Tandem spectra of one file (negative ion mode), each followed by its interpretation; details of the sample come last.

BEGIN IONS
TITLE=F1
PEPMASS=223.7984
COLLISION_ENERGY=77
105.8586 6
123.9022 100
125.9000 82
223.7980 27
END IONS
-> Reads as inorganic or metal-containing ion. A better scan would help confirm this. Eluted at 1.7 min.

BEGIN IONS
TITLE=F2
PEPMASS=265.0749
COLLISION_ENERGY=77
59.0139 33 C2H3O2-
79.9575 32
85.0296 3
95.9526 6
96.9602 100 HO4S-
235.2612 3
END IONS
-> Ion formula probably C10H17O6S-. Eluted at 1.5 min.

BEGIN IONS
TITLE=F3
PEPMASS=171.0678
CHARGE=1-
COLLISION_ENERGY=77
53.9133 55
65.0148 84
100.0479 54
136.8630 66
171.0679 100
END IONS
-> Ion formula probably C9H7N4-. The spectrum may be mixed. Eluted at 1.7 min.

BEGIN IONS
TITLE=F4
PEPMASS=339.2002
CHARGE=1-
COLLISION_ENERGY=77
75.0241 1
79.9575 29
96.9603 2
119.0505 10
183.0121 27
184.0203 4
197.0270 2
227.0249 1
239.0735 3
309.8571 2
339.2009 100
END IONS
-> Likely calcium adduct ion: CaC13H35N2O3S-. Eluted at 1.6 min.

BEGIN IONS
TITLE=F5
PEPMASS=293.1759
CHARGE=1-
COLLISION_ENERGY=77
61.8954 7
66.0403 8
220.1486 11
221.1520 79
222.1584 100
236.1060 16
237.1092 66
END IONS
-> Likely formula C17H26O4 ([M-H]-, ion C17H25O4-). Some main peaks are unassigned, so the spectrum may be mixed. Eluted at 1.7 min.

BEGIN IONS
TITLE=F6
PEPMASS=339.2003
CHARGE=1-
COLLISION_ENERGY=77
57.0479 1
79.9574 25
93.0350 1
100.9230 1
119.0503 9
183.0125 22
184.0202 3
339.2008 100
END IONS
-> Likely calcium adduct ion: CaC13H35N2O3S-. Eluted at 1.5 min.

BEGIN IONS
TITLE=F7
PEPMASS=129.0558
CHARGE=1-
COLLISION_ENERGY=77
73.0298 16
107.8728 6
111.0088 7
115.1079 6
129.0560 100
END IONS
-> Likely formula C6H10O3 ([M-H]-, ion C6H9O3-). Eluted at 1.6 min.

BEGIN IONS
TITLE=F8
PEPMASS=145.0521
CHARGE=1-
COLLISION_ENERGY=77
50.0038 9 C3N- (loss of C4H5N3)
64.0194 11 C4H2N- (loss of C3H3N3)
65.0147 13 C3HN2- (loss of C4H4N2)
77.0147 16 C4HN2- (loss of C3H4N2)
92.0251 4
99.0821 4
101.0612 5
118.0413 100 C6H4N3- (loss of HCN)
145.0516 25 C7H5N4- precursor
END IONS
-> Ion formula C7H5N4-; adduct and structure open. A better scan would help confirm this. Eluted at 1.5 min.

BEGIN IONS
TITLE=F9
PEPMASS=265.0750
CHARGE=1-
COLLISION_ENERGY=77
59.0139 100 C2H3O2-
79.9577 11
85.0294 8 C4H5O2-
96.9598 26 HO4S-
207.0132 5
END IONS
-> Likely formula C10H18O6S ([M-H]-, ion C10H17O6S-). A better scan would help confirm this. Eluted at 1.6 min.

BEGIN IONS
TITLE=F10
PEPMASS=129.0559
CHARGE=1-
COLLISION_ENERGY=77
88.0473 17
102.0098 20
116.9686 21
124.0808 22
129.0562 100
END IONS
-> Ion formula probably C6H9O3-. Eluted at 1.4 min.

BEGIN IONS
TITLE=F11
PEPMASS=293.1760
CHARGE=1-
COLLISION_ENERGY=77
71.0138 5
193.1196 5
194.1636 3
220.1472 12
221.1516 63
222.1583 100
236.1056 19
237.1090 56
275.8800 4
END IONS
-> Likely formula C17H26O4 ([M-H]-, ion C17H25O4-). Some main peaks are unassigned, so the spectrum may be mixed. Eluted at 1.4 min.

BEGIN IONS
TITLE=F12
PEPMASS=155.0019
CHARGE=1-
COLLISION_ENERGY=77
59.0140 88 C2H3O2- (loss of CH4O3S)
76.9703 100 CHO2S- (loss of C2H6O3)
END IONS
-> Ion formula probably C3H7O5S-. Eluted at 1.5 min.
Candidates, with the chance of each: LLQ, O=S(=O)(O)CC(O)CO as [M-H]-: 6% | methyl hydroxymethanesulfinate, COS(=O)CO as [M+HCOO]-: 4% | 1,2,3-trihydroxypropane-1-sulfinic acid, O=S(O)C(O)C(O)CO as [M-H]-: 4% | something else: 86%

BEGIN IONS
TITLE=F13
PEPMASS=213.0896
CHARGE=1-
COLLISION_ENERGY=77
54.0850 38
65.0150 41 C3HN2-
111.9018 45
144.1652 41
171.0682 100 C9H7N4- (loss of CH2N2)
186.0786 55 C9H8N5- (loss of HCN)
END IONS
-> Likely formula C10H10N6 ([M-H]-, ion C10H9N6-). Eluted at 1.4 min.
Candidates for C10H10N6 [M-H]-, with the chance of each: Cc1ccc2nc(N)nc-2c2[nH]c(N)nc12: 8% | parazoanthoxanthin A, Cc1c2nc(N)nc-2ccc2[nH]c(N)nc12: 7% | something else: 85%

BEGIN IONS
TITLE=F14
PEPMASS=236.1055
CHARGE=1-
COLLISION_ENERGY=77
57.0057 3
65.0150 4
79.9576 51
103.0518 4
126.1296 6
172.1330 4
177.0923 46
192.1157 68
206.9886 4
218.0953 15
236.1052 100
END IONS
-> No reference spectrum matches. No confident formula. Losses from the precursor: H2O to 218.0953, CO2 to 192.1157. Eluted at 1.5 min.

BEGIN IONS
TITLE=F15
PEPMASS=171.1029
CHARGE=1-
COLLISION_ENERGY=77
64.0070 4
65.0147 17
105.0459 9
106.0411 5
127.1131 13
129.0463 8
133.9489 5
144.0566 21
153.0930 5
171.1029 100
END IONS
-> Ion formula probably C9H15O3-. The spectrum may be mixed. Eluted at 1.5 min.

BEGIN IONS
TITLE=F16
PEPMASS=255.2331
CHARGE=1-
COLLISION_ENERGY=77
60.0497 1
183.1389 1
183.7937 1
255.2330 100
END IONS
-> Ion formula C16H31O2-; adduct and structure open. Possibly formed in the source. Eluted at 1.5 min.

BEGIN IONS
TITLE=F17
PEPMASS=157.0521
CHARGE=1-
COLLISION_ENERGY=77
59.0140 22
65.0145 36 C3HN2- (loss of C5H4N2)
89.0149 17
91.0303 11 C5H3N2- (loss of C3H2N2)
103.0280 5
113.0978 7
115.0302 31
116.0258 11
130.0411 91 C7H4N3- (loss of HCN)
157.0522 100 C8H5N4- precursor
END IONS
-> Likely formula C8H6N4 ([M-H]-, ion C8H5N4-). The spectrum may be mixed. Eluted at 1.5 min.

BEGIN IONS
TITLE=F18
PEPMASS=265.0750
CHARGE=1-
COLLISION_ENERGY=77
59.0139 34 C2H3O2-
79.9574 29
95.9524 4
96.9601 100 HO4S-
END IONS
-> Ion formula probably C10H17O6S-. Eluted at 1.4 min.

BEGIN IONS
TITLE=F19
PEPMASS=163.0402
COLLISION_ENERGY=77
47.9732 6
50.0078 6
59.9650 6
67.9524 5
82.0416 6
91.0554 100 C7H7- (loss of C2O3)
125.9013 6
127.8984 6
144.1172 6
END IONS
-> Likely formula C9H8O3 ([M-H]-, ion C9H7O3-). A better scan would help confirm this. Eluted at 1.7 min.
Candidates for C9H8O3 [M-H]-, with the chance of each: Phenylpyruvic acid, O=C(O)C(=O)Cc1ccccc1: 32% | 4-oxatricyclo[5.2.1.02,6]dec-1-ene-3,5-dione, O=C1OC(=O)C2C1=C1CCC2C1: 14% | 3-[(Z)-but-2-enylidene]-4-methylideneoxolane-2,5-dione, C=C1C(=O)OC(=O)C1=CC=CC: 4% | something else: 50%

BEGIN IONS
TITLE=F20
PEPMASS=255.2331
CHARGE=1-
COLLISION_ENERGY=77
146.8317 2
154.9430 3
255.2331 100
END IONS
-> Ion formula C16H31O2-; adduct and structure open. A better scan would help confirm this. Eluted at 1.6 min.

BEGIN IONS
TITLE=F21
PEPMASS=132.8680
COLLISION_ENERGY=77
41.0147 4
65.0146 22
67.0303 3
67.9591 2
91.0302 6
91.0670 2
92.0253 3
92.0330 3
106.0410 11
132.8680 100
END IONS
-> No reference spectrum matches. No confident formula. Eluted at 1.7 min.

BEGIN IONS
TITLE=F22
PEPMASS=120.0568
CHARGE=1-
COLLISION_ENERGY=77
41.0145 6
41.9986 3
62.9645 2
65.0145 8 C3HN2- (loss of C3H5N)
74.9756 2
77.9697 2
78.9596 2
79.0303 6 C4H3N2- (loss of C2H3N)
93.0098 3
120.0569 100 C6H6N3- precursor
END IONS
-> Ion formula probably C6H6N3-. A better scan would help confirm this. Eluted at 1.6 min.

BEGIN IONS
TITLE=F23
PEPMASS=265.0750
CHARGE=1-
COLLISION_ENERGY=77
59.0139 100 C2H3O2-
79.9575 12
95.9526 6
96.9603 36 HO4S-
END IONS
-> Likely formula C10H18O6S ([M-H]-, ion C10H17O6S-). A better scan would help confirm this. Eluted at 1.7 min.

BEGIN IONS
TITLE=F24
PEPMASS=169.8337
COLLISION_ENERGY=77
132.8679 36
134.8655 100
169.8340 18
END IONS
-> Reads as inorganic or metal-containing ion. Eluted at 1.6 min.

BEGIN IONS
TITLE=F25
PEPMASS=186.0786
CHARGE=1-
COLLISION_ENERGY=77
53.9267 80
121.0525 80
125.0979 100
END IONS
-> Ion formula probably C9H8N5-. Eluted at 1.6 min.

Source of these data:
Species: Escherichia coli
Instrument: Thermo Orbitrap Exploris 240
Treatment: untreated growth control
Material: bacterial cell pellet
Time: 2 h
Strain: clinical isolate
Sample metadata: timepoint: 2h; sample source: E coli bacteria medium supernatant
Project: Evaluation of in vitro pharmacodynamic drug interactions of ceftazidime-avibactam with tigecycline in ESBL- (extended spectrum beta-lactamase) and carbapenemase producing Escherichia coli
